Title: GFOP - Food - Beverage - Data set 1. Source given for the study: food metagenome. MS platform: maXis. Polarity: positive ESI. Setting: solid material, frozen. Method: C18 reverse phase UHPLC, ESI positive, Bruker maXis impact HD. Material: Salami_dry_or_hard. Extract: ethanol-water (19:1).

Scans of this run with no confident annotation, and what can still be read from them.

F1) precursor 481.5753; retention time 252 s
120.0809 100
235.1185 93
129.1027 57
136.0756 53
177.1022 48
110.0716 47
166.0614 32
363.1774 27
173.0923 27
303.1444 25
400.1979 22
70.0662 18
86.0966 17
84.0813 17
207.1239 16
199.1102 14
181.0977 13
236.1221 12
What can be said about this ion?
Small ions: 173.0923 C7H13N2O3+, 136.0756 C8H10NO+, 129.1027 C6H13N2O+, 120.0809 C8H10N+, 110.0716 C5H8N3+, 86.0966 C5H12N+, 84.0813 C5H10N+.

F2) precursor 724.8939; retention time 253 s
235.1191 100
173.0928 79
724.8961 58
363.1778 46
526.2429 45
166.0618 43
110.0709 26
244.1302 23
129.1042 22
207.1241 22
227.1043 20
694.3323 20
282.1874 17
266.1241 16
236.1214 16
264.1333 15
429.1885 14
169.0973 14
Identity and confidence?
Small ions: 173.0928 C7H13N2O3+, 169.0973 C8H13N2O2+.

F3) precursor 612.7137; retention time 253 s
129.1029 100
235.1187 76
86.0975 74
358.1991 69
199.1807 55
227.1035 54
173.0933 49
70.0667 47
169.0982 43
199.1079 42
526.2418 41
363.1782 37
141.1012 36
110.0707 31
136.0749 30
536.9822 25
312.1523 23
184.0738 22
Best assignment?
Small ions: 129.1029 C6H13N2O+.

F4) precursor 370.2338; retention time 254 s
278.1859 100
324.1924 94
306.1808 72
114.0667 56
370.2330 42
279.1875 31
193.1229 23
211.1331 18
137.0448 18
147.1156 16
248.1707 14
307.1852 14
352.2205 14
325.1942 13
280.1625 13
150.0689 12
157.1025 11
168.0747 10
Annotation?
Formula candidates: C18H32N3O5+ (64% of fragment height). Top candidate: [M+H]+ of C18H31N3O5. Under C18H32N3O5+: fragment formulas: 324.1924 C16H26N3O4+, 306.1808 C16H24N3O3+, 278.1859 C15H24N3O2+, 211.1331 C12H19O3+, 193.1229 C12H17O2+, 137.0448 C4H9O5+, 114.0667 C4H8N3O+. Mass differences fit C2H6O to 324.1924.

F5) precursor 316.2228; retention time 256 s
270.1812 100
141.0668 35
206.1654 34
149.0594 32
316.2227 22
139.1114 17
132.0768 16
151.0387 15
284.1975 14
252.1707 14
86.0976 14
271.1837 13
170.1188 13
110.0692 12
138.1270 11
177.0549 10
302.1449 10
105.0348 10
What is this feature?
Mass differences fit CH4O to 284.1975, C2H6O to 270.1812.

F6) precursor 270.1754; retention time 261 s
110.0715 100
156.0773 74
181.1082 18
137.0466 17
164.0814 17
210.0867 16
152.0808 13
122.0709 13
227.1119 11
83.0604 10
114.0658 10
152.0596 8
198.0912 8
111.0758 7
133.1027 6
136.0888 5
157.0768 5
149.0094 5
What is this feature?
Small ions: 110.0715 C5H8N3+, 83.0604 C4H7N2+.

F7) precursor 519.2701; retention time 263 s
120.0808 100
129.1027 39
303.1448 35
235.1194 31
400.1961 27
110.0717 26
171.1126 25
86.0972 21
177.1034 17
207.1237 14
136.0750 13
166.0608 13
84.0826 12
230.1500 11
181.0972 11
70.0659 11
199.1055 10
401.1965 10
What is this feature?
Small ions: 166.0608 C7H8N3O2+, 129.1027 C6H13N2O+, 120.0808 C8H10N+, 110.0717 C5H8N3+.

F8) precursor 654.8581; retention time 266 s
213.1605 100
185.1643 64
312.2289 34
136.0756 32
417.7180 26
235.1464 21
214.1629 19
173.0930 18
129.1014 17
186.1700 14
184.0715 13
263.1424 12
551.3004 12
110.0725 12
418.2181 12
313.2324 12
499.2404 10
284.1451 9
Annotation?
Small ions: 136.0756 C8H10NO+.

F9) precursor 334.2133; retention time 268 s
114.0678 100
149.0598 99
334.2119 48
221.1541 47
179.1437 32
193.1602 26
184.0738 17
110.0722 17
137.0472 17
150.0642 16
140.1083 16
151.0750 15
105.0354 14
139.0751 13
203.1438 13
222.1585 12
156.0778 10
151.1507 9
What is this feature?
Formula candidates: C18H28N3O3+ (48% of fragment height).

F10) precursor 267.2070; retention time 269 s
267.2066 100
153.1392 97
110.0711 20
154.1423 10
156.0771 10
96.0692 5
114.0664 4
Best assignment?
Formula candidates: C15H27N2O2+ (27% of fragment height). Small ions: 153.1392 C9H17N2+.

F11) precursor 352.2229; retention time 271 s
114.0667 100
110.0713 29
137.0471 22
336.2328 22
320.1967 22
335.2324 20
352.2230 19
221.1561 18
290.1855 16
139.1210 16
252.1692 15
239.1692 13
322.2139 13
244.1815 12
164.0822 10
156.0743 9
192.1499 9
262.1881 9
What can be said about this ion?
Formula candidates: C18H30N3O4+ (50% of fragment height). Mass differences fit CH4O to 320.1967. Small ions: 114.0667 C4H8N3O+, 110.0713 C5H8N3+.

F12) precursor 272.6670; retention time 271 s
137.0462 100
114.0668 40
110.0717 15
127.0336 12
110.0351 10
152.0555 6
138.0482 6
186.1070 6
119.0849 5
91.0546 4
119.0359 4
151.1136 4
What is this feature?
Unknown.

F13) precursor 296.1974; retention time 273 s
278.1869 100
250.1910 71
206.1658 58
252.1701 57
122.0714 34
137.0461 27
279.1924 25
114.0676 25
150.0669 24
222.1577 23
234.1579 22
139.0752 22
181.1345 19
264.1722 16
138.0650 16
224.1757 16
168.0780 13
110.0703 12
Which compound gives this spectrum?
Likely formula C15H25N3O3 ([M+H]+, ion C15H26N3O3+). (p = 0.76).
Peaks:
- 278.1869 C15H24N3O2+ (H2O lost)
- 252.1701 C13H22N3O2+ (C2H4O lost)
- 250.1910 C14H24N3O+ (CH2O2 lost)
- 224.1757 C12H22N3O+ (C3H4O2 lost)
- 206.1658 C12H20N3+ (C3H6O3 lost)
- 181.1345 C10H17N2O+
- 150.0669 C7H8N3O+
- 139.0752 C8H11O2+
- 122.0714 C6H8N3+

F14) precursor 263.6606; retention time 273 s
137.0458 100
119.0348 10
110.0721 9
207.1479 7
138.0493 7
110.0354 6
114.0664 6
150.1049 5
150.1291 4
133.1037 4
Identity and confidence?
No confident match or formula.

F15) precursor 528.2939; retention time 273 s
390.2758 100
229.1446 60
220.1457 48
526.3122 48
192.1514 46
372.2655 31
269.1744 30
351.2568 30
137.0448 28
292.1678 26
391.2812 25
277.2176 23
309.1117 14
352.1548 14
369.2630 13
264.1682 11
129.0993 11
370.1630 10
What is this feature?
Unknown.

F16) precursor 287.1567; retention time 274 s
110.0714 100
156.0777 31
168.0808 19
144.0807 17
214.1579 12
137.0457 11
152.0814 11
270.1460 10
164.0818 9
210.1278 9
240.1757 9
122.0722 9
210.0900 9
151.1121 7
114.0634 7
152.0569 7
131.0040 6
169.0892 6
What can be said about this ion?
Small ions: 144.0807 C10H10N+.

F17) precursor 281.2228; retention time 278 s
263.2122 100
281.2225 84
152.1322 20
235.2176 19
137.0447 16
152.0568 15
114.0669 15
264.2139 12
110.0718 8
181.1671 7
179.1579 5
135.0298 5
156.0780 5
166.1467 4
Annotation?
Formula candidates: C16H29N2O2+ (27% of fragment height). Top candidate: [M+H]+ of C16H28N2O2. Under C16H29N2O2+: fragments: 263.2122 C16H27N2O+, 235.2176 C15H27N2+. Mass differences fit H2O to 263.2122, CH2O2 to 235.2176.

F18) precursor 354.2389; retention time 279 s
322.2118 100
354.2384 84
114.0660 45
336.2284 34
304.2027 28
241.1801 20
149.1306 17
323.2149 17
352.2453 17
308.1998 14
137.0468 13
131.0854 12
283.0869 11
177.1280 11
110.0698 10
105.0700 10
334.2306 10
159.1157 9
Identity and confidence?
Likely formula C18H31N3O4 ([M+H]+, ion C18H32N3O4+).

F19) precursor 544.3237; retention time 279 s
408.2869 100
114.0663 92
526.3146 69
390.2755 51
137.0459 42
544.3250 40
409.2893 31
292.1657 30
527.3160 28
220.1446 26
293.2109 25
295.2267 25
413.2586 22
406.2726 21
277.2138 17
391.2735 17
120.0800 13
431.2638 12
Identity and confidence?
Mass differences fit H2O to 526.3146. Small ions: 137.0459 C5H5N4O+, 114.0663 C4H8N3O+.

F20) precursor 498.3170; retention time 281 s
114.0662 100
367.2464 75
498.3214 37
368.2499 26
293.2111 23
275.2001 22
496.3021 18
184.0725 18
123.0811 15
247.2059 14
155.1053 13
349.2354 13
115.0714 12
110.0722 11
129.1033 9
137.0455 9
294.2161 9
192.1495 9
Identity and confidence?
Small ions: 137.0455 C5H5N4O+, 123.0811 C8H11O+, 114.0662 C4H8N3O+.

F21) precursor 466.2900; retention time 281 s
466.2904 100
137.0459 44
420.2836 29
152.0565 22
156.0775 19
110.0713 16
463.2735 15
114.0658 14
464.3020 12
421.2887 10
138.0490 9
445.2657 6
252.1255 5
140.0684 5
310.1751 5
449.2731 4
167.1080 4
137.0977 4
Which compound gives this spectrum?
Small ions: 156.0775 C6H10N3O2+, 137.0459 C5H5N4O+, 110.0713 C5H8N3+.

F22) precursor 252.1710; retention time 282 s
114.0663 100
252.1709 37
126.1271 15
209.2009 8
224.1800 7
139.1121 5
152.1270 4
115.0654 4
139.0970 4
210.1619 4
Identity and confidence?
Formula candidates: C13H22N3O2+ (41% of fragment height). Small ions: 139.1121 C9H15O+, 114.0663 C4H8N3O+.

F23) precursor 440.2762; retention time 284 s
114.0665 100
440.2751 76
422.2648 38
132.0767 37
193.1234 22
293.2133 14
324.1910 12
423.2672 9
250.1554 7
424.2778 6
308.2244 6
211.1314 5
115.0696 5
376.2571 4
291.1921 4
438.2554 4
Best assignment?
Formula candidates: C22H38N3O6+ (64% of fragment height). Top candidate: [M+H]+ of C22H37N3O6. Under C22H38N3O6+: fragment formulas: 422.2648 C22H36N3O5+, 291.1921 C13H27N2O5+, 250.1554 C13H20N3O2+, 193.1234 C12H17O2+, 132.0767 C4H10N3O2+, 114.0665 C4H8N3O+. Mass differences fit H2O to 422.2648.

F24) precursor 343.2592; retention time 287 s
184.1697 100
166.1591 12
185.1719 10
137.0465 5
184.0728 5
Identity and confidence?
Formula candidates: C18H35N2O4+ (47% of fragment height). Small ions: 166.1591 C11H20N+.

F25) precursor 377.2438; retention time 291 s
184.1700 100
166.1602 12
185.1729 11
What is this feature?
Likely formula C21H32N2O4 ([M+H]+, ion C21H33N2O4+). (p = 0.76).
Peaks:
- 184.1700 C11H22NO+
- 166.1602 C11H20N+
